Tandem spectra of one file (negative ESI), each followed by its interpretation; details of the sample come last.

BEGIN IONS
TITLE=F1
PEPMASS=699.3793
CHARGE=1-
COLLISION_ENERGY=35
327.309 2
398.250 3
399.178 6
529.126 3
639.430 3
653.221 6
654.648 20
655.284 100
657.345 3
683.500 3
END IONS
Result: Best ion formula, uncertain: C32H59O16-. Another ion of the same compound would help confirm this. Much of the strong signal is not assigned to this ion. tR 4744 s.

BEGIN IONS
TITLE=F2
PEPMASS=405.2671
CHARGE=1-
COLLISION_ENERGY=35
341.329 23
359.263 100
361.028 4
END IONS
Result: Best ion formula, uncertain: C21H41O5S-. Confidence 0.61. tR 4760 s.
Assigned peaks: 359.263 C20H39O3S-

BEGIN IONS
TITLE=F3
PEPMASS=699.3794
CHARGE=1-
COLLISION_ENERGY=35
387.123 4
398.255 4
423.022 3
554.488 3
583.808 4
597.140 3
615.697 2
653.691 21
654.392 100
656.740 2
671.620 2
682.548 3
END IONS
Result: Tentative formulas, best first: C36H61O9P2- 0.28. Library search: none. tR 4765 s.

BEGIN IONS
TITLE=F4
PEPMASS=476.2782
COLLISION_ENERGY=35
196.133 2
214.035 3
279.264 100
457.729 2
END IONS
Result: Composition C23H43NO7P-; not identified further. This scan alone may not settle the call. tR 4771 s.

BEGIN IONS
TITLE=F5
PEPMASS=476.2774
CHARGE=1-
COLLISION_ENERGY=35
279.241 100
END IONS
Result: Best ion formula, uncertain: C23H43NO7P-. This scan alone may not settle the call. tR 4772 s.

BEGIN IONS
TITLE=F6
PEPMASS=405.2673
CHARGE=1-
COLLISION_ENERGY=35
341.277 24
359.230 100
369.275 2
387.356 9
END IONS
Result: Tentative formulas, best first: C22H37N4OS- 0.42. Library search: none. tR 4773 s.

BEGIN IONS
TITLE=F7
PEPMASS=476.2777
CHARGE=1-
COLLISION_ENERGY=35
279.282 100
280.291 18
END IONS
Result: Composition C23H43NO7P-; not identified further. This scan alone may not settle the call. tR 4775 s.

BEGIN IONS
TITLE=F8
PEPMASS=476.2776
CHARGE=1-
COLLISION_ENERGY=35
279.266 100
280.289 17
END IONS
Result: Composition C23H43NO7P-; not identified further. This scan alone may not settle the call. tR 4777 s.

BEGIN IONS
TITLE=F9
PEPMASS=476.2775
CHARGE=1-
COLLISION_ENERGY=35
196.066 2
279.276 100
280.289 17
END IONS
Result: Composition C23H43NO7P-; not identified further. This scan alone may not settle the call. tR 4780 s.

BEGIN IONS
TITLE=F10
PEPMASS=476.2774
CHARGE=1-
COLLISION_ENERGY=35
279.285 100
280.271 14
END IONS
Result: Composition C23H43NO7P-; not identified further. This scan alone may not settle the call. tR 4782 s.

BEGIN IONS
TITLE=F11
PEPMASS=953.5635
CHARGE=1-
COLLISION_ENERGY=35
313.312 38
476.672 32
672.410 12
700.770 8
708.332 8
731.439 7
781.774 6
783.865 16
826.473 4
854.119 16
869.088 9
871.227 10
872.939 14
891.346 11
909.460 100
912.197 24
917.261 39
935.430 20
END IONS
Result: Best ion formula, uncertain: C46H87N2O14P2-. Another ion of the same compound would help confirm this. Much of the strong signal is not assigned to this ion. tR 4782 s.

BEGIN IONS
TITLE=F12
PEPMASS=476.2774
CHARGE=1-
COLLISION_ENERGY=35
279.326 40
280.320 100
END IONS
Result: Composition C23H43NO7P-; not identified further. This scan alone may not settle the call. Much of the strong signal is not assigned to this ion. tR 4783 s.

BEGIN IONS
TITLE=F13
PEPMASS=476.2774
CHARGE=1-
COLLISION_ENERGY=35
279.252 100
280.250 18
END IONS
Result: Composition C23H43NO7P-; not identified further. This scan alone may not settle the call. tR 4784 s.

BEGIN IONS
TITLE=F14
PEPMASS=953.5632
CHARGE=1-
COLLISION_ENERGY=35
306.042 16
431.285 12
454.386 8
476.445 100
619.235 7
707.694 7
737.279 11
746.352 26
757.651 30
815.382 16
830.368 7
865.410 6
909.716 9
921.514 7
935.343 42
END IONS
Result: A weak lead: LPE 18:2, C23H44NO7P, [2M-H]-. Another ion of the same compound would help confirm this. Confidence 0.70. tR 4785 s.
Assigned peaks: 746.352 C31H60N2O14P2-•; 476.445 C31H58NO2-

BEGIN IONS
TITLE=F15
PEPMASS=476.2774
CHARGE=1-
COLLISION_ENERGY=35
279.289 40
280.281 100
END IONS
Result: Composition C23H43NO7P-; not identified further. This scan alone may not settle the call. tR 4785 s.

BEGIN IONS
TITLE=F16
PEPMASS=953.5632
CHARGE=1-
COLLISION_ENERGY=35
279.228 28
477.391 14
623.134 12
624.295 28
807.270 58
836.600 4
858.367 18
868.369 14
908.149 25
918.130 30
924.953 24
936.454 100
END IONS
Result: Best ion formula, uncertain: C46H87N2O14P2-. Another ion of the same compound would help confirm this. Much of the strong signal is not assigned to this ion. tR 4785 s.

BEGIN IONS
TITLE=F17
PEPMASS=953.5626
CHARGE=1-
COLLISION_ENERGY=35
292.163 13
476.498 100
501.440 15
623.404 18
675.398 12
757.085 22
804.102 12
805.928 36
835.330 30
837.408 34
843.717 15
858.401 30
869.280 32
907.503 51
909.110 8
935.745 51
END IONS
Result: Best ion formula, uncertain: C46H87N2O14P2-. Another ion of the same compound would help confirm this. Much of the strong signal is not assigned to this ion. tR 4787 s.

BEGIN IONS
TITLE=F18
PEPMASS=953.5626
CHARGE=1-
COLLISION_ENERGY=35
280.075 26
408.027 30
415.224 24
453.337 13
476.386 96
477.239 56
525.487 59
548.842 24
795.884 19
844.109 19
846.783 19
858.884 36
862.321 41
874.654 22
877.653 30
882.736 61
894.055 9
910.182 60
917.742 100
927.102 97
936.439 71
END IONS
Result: Best ion formula, uncertain: C46H87N2O14P2-. Another ion of the same compound would help confirm this. Much of the strong signal is not assigned to this ion. tR 4787 s.

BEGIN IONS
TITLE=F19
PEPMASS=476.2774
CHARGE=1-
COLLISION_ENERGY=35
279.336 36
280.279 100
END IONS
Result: Composition C23H43NO7P-; not identified further. This scan alone may not settle the call. tR 4788 s.

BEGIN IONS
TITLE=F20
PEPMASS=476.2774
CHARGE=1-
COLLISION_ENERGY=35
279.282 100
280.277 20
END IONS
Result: Composition C23H43NO7P-; not identified further. This scan alone may not settle the call. tR 4789 s.

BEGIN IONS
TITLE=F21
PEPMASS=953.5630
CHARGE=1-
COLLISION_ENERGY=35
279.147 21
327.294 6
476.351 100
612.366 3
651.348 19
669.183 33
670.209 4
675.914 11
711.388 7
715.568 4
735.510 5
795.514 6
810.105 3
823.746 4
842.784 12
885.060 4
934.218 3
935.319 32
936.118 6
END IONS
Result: Likely the lipid LPE 18:2 (C23H44NO7P, [2M-H]-). Another ion of the same compound would help confirm this. Confidence 0.71. tR 4789 s.
Assigned peaks: 476.351 C25H51NO5P-; 279.147 C11H24N2O4P-

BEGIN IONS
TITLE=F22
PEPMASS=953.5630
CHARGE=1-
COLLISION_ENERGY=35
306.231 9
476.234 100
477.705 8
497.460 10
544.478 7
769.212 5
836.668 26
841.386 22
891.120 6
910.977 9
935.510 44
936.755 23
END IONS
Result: Best ion formula, uncertain: C46H87N2O14P2-. Another ion of the same compound would help confirm this. Much of the strong signal is not assigned to this ion. tR 4789 s.

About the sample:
Listed for the study as a whole: Petroselinum crispum, blank sample
Acquired on: LTQ-FT (Thermo Fisher Scientific)
This injection: treatment: cultivation shelf grown; tissue: shoot; organism: Petroselinum crispum
Study: LC-MS analysis of parsley
